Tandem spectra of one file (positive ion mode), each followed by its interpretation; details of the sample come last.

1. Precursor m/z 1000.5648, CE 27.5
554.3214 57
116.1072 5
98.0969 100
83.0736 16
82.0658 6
Small ions: 98.0969 C6H12N+, 82.0658 C5H8N+. No confident formula. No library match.

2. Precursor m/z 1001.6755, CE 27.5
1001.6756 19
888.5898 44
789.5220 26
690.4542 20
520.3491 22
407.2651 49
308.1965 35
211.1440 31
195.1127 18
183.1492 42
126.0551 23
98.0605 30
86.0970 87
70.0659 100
Small ions: 126.0551 C6H8NO2+, 98.0605 C5H8NO+, 86.0970 C5H12N+. Often a marker: 86.0970 (leucine or isoleucine immonium); isomers are possible. No confident formula. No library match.

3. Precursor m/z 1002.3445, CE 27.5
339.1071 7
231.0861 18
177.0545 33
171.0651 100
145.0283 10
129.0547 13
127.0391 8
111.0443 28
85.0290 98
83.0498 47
Ion formula probably C44H60NO25+.
Annotated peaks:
339.1071 C16H19O8+
231.0861 C10H15O6+
177.0545 C10H9O3+
171.0651 C8H11O4+
145.0283 C9H5O2+
129.0547 C6H9O3+
127.0391 C6H7O3+
111.0443 C6H7O2+
85.0290 C4H5O2+
83.0498 C5H7O+

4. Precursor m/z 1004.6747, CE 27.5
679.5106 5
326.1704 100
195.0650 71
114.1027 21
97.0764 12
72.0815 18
Small ions: 114.1027 C5H12N3+, 97.0764 C5H9N2+. No confident formula. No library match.

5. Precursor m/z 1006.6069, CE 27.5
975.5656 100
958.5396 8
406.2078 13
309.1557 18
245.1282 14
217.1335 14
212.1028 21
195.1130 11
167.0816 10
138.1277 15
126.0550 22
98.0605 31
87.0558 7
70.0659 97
Mass differences fit CH5N to 975.5656. Small ions: 167.0816 C8H11N2O2+, 138.1277 C9H16N+, 126.0550 C6H8NO2+, 98.0605 C5H8NO+, 87.0558 C3H7N2O+. No confident formula. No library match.

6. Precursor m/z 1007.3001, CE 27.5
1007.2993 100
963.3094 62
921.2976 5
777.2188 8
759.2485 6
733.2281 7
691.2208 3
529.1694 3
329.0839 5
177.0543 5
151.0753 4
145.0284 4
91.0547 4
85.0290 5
Mass differences fit CO2 to 963.3094. Small ions: 91.0547 C7H7+, 85.0290 C4H5O2+. No confident formula. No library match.

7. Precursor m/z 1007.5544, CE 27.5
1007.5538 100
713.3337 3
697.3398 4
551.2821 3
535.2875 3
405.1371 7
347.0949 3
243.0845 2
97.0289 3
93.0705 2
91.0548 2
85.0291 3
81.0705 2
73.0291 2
Ion formula probably C51H84NaO18+.
Annotated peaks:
1007.5538 C51H84NaO18+ (precursor)
697.3398 C33H54NaO14+
405.1371 C15H26NaO11+
347.0949 C12H20NaO10+
243.0845 C9H16NaO6+
97.0289 C5H5O2+
93.0705 C7H9+
91.0548 C7H7+
85.0291 C4H5O2+
81.0705 C6H9+
73.0291 C3H5O2+

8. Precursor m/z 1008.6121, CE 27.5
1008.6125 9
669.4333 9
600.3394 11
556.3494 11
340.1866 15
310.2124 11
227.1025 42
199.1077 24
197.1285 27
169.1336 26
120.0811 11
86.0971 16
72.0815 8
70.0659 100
Small ions: 169.1336 C9H17N2O+, 120.0811 C8H10N+, 86.0971 C5H12N+. Often a marker: 86.0971 (leucine or isoleucine immonium); isomers are possible. No confident formula. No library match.

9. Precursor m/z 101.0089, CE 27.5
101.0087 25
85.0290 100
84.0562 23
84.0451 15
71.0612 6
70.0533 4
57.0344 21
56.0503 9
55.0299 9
No confident formula. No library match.

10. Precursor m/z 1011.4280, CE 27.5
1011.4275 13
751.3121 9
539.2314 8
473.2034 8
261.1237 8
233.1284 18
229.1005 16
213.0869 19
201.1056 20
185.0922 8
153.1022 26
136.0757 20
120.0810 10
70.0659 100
Small ions: 153.1022 C8H13N2O+, 136.0757 C8H10NO+, 120.0810 C8H10N+. Often a marker: 136.0757 (tyrosine immonium); isomers are possible. No confident formula. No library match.

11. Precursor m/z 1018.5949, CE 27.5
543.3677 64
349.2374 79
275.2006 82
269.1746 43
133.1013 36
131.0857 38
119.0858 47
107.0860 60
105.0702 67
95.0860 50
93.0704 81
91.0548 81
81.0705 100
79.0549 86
Ion formula probably C51H88NO19+.
Annotated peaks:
349.2374 C21H33O4+
275.2006 C18H27O2+
269.1746 C15H25O4+
133.1013 C10H13+
131.0857 C10H11+
119.0858 C9H11+
107.0860 C8H11+
105.0702 C8H9+
95.0860 C7H11+
93.0704 C7H9+
91.0548 C7H7+
81.0705 C6H9+
79.0549 C6H7+

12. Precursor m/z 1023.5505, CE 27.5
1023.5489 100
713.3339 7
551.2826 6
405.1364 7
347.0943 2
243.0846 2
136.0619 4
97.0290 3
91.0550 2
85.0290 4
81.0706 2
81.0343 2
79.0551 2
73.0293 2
Likely formula C51H84O19 ([M+Na]+, ion C51H84NaO19+).
Annotated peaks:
1023.5489 C51H84NaO19+ (precursor)
405.1364 C15H26NaO11+
347.0943 C12H20NaO10+
243.0846 C9H16NaO6+
97.0290 C5H5O2+
91.0550 C7H7+
85.0290 C4H5O2+
81.0706 C6H9+
81.0343 C5H5O+
79.0551 C6H7+
73.0293 C3H5O2+

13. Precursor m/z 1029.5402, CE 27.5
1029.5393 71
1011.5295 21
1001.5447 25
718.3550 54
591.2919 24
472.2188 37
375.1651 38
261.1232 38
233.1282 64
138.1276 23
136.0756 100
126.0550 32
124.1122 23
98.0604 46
Mass differences fit H2O to 1011.5295, CO to 1001.5447. Small ions: 138.1276 C9H16N+, 136.0756 C8H10NO+, 126.0550 C6H8NO2+, 124.1122 C8H14N+, 98.0604 C5H8NO+. Often a marker: 136.0756 (tyrosine immonium); isomers are possible. No confident formula. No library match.

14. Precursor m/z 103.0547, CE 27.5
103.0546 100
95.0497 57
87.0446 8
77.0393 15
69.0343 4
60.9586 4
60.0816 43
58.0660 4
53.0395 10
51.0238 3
Ion formula probably C8H7+. The call may need more than this one scan.

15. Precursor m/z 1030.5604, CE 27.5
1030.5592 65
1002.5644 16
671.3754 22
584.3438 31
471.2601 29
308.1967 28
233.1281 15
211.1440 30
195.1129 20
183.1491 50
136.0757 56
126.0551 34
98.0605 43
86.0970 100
Mass differences fit CO to 1002.5644. Small ions: 136.0757 C8H10NO+, 126.0551 C6H8NO2+, 98.0605 C5H8NO+, 86.0970 C5H12N+. Often a marker: 136.0757 (tyrosine immonium), 86.0970 (leucine or isoleucine immonium); isomers are possible. No confident formula. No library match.

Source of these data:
Species named by the depositors: Leonurus japonicus
Instrument: Q Exactive
Project: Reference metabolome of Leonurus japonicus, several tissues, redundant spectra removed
